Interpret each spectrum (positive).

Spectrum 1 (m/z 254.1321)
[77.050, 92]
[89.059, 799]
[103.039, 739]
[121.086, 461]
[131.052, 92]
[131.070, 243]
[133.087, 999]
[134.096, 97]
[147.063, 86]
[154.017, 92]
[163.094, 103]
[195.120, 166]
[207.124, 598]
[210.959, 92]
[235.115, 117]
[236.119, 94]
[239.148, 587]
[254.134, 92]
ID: By mass alone: 134.096 C9H12N+, 89.059 C4H9O2+. Often a marker: 89.059 (polyethylene glycol unit); isomers are possible. Eluted at 1.8 min.

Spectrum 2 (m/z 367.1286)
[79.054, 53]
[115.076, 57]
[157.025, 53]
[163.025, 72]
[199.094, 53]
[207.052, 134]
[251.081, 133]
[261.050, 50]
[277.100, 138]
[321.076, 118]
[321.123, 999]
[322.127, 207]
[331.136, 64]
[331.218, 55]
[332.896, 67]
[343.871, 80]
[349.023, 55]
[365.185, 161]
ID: Likely formula C20H18N2O5 ([M+H]+, ion C20H19N2O5+). Eluted at 2.1 min.
Assigned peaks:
  79.054 C6H7+
  115.076 C6H11O2+
  207.052 C10H9NO4+•
  251.081 C15H11N2O2+
  261.050 C12H9N2O5+
  321.076 C19H13O5+ loss of CH6N2
  321.123 C19H17N2O3+ loss of CH2O2

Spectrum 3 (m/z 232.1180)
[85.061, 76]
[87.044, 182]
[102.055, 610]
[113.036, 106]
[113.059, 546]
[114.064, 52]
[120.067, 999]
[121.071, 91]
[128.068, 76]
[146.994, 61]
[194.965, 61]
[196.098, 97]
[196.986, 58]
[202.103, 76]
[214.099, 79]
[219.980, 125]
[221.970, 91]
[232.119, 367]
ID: Tentative composition C10H18NO5+. This scan alone may not settle the call. Eluted at 2.1 min.
Assigned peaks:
  87.044 C4H7O2+
  102.055 C4H8NO2+
  113.059 C6H9O2+
  232.119 C10H18NO5+ (precursor)

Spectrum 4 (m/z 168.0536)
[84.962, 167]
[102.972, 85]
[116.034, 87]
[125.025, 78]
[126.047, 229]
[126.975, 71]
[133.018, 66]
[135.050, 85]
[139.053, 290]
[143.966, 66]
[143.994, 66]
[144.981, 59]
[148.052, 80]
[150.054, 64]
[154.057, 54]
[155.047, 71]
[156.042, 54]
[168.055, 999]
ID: Neutral losses: H2O + NH3 to 133.018. Eluted at 2.2 min.

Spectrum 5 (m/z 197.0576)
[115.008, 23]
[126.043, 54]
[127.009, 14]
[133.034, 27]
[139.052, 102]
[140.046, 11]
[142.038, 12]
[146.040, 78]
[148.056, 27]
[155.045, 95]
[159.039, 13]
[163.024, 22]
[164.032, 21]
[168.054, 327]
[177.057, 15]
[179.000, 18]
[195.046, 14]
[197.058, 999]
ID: Tentative composition C11H10NaO2+. This ion alone may not settle the call. Eluted at 2.4 min.
Assigned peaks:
  168.054 C10H9NaO+•
  197.058 C11H10NaO2+ (precursor)

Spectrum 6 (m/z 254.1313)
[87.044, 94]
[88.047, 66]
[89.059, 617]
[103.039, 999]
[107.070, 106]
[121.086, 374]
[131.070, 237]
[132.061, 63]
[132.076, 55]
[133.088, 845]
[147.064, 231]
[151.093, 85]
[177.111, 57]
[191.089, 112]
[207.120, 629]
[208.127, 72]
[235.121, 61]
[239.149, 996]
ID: Not annotated. Eluted at 1.9 min.

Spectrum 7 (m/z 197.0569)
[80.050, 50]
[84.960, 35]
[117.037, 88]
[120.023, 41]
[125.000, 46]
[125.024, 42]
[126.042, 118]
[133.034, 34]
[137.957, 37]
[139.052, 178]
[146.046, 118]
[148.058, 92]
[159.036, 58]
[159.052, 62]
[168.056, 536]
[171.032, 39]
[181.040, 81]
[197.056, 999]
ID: Tentative composition C11H10NaO2+. This ion alone may not settle the call. Eluted at 2.4 min.

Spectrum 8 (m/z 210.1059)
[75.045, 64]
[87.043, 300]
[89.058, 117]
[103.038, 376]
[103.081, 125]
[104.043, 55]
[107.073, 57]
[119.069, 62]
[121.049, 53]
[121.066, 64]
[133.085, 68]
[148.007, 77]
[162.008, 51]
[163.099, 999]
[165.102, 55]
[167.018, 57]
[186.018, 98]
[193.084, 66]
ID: By mass alone: 103.038 C4H7O3+. Eluted at 0.9 min.

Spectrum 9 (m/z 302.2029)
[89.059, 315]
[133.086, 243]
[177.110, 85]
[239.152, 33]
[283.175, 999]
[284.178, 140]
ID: By mass alone: 89.059 C4H9O2+. Often a marker: 89.059 (polyethylene glycol unit); isomers are possible. Eluted at 2.1 min.

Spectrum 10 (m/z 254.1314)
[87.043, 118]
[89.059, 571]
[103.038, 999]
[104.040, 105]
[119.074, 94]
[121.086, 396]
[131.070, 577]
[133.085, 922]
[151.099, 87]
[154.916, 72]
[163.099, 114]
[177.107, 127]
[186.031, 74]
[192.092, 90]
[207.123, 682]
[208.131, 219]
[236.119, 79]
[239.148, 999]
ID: No annotation. Eluted at 1.9 min.

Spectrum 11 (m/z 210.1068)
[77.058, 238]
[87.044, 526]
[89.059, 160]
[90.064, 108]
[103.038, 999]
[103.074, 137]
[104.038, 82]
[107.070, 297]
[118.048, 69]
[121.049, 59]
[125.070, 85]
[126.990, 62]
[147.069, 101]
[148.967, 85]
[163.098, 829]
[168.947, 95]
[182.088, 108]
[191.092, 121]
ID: By mass alone: 107.070 C4H11O3+. Eluted at 0.9 min.

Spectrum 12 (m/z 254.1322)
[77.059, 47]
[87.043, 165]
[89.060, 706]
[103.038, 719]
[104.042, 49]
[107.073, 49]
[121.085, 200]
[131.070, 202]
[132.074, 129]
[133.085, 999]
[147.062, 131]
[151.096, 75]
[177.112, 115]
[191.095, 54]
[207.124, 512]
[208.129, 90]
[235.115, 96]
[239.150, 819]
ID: By mass alone: 121.085 C5H13O3+, 103.038 C4H7O3+, 87.043 C4H7O2+. Eluted at 1.9 min.

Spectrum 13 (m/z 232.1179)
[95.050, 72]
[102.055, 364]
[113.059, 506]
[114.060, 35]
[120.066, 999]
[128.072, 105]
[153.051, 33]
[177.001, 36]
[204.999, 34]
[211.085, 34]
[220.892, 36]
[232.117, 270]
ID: Likely formula C10H17NO5 ([M+H]+, ion C10H18NO5+). This scan alone may not settle the call. Eluted at 2.1 min.
Assigned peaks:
  102.055 C4H8NO2+
  113.059 C6H9O2+
  120.066 C4H10NO3+
  232.117 C10H18NO5+ (precursor)
Candidates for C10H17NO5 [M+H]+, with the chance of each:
  0.19 CC(=CC(=O)N(O)CCCC(=O)O)CCO (in silico)
  0.81 other

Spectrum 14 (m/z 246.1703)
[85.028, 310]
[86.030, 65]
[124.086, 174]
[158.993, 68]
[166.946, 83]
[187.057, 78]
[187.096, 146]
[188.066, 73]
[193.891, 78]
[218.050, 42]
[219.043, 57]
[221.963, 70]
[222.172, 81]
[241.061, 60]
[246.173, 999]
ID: Neutral losses: C3H9N to 187.096. By mass alone: 85.028 C4H5O2+. Eluted at 2.0 min.

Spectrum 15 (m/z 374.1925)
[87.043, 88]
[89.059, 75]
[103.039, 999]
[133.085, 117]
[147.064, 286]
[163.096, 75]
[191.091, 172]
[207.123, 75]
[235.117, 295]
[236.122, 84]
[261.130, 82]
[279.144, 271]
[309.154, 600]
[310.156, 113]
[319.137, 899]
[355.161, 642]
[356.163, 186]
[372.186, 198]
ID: By mass alone: 103.039 C4H7O3+, 89.059 C4H9O2+, 87.043 C4H7O2+. Eluted at 2.4 min.

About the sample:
Organism: Homo sapiens
Acquired on: maXis
Study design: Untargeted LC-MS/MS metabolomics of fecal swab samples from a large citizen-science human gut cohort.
Clinical group: healthy
Material: feces
Extract: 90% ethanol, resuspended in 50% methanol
Title: AmericanGut3K dataset
